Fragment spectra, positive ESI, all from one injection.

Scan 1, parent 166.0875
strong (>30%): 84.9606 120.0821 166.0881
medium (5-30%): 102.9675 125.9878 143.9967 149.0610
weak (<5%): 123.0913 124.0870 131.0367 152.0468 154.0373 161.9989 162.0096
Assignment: Ion formula probably C9H12NO2+. The call may need more than this one scan. Retention time: 32 s.

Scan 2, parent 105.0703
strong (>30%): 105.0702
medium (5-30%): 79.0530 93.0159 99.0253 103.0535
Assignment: The ion is C8H9+. A better scan would help confirm this. Retention time: 39 s.

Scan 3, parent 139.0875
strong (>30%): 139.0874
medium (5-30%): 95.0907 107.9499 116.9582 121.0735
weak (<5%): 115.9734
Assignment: Ion formula probably C7H11N2O+. A better scan would help confirm this. Retention time: 40 s.

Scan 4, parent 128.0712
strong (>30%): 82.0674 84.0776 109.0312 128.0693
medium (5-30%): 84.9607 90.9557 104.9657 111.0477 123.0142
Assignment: Ion formula probably C6H10NO2+. Retention time: 44 s.

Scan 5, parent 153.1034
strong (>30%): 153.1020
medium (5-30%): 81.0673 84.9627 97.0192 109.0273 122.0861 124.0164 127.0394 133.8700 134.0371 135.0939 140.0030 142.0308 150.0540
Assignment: Ion formula probably C8H13N2O+. A better scan would help confirm this. Retention time: 64 s.

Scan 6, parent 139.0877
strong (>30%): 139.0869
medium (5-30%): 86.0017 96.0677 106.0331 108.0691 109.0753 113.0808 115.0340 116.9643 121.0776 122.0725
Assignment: Ion formula probably C7H11N2O+. A better scan would help confirm this. Retention time: 76 s.

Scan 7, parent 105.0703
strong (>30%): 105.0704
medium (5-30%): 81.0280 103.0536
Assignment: The ion is C8H9+. A better scan would help confirm this. Retention time: 102 s.

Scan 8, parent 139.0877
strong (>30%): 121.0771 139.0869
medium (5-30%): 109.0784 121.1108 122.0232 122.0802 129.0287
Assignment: Ion formula probably C7H11N2O+. A better scan would help confirm this. Retention time: 108 s.

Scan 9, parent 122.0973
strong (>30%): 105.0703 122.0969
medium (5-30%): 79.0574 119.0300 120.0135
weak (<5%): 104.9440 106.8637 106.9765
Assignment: Ion formula probably C8H12N+. A better scan would help confirm this. Retention time: 114 s.
Peak assignments: 105.0703 C8H9+ loss of NH3; 122.0969 precursor

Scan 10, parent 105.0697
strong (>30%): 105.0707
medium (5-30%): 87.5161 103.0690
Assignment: Ion formula probably C8H9+. A better scan would help confirm this. Retention time: 136 s.

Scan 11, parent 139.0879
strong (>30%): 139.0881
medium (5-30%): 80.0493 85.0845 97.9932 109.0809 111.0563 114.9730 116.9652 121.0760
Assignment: Ion formula probably C7H11N2O+. A better scan would help confirm this. Retention time: 138 s.

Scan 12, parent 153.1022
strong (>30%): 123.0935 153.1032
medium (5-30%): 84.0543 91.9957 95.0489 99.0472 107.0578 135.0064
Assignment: Ion formula probably C8H13N2O+. Retention time: 146 s.

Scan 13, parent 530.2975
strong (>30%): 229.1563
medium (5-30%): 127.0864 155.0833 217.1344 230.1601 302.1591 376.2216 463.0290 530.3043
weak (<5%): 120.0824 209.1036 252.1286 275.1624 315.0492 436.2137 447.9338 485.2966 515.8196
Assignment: Ion formula probably C27H40N5O6+. Retention time: 162 s.
Peak assignments: 127.0864 C6H11N2O+; 217.1344 C13H17N2O+; 229.1563 C11H21N2O3+; 302.1591 C14H24NO6+
Structure candidates for C27H39N5O6 [M+H]+, most likely first: CCC(C)C(NC(=O)C1CCCN1C(=O)C(Cc1ccccc1)NC(=O)C1CCCN1C(=O)CN)C(=O)O (18%); CC=C(NC(=O)C(C)N)C(=O)NC(Cc1ccccc1)C(=O)N1CCCC1C(=O)NC(CC(C)C)C(=O)O (in silico) (5%); CC(C)CC(NC(=O)C1CCCN1C(=O)C(Cc1ccccc1)NC(=O)C1CCCN1C(=O)CN)C(=O)O (4%); not listed (73%)

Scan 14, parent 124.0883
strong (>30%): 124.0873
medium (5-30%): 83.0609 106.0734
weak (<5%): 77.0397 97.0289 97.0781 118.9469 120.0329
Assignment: Mass differences fit HCN to 97.0781. Small ions: 83.0609 C4H7N2+. Retention time: 291 s.

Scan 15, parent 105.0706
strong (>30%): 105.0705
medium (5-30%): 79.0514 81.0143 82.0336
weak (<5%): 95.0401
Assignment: The ion is C8H9+. A better scan would help confirm this. Retention time: 294 s.

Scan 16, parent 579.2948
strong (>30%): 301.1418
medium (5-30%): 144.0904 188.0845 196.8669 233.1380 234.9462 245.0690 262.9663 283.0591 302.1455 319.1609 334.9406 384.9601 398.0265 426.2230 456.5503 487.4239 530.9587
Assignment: Ion formula probably C32H44NaO8+. This ion alone may not settle the call. Retention time: 318 s.
Peak assignments: 233.1380 C11H21O5+

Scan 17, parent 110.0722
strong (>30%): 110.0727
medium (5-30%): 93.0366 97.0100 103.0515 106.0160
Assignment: Ion formula probably C5H8N3+. A better scan would help confirm this. Retention time: 554 s.

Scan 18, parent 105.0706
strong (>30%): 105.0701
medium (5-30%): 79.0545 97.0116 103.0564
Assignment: Ion formula probably C8H9+. A better scan would help confirm this. Retention time: 633 s.

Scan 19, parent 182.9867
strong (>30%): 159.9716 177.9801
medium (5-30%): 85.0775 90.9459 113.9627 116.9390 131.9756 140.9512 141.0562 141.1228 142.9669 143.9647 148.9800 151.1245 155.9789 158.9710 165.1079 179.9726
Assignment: Likely inorganic or metal-containing ion. A better scan would help confirm this. Retention time: 680 s.

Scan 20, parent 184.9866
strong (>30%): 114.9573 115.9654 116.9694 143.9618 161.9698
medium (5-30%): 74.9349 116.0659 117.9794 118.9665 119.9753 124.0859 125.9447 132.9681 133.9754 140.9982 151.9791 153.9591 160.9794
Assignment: Likely inorganic or metal-containing ion. Retention time: 732 s.

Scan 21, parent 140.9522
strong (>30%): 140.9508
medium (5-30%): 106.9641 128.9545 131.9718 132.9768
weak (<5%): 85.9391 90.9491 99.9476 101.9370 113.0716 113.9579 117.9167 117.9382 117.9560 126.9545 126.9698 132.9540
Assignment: Mass differences fit H2S to 106.9641. Retention time: 739 s.

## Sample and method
Mass spectrometer: maXis 4G
Method: direct injection, maXis 4G
Run type: blank
Project: AMG Bloom Attack untreated supernatant
Accession: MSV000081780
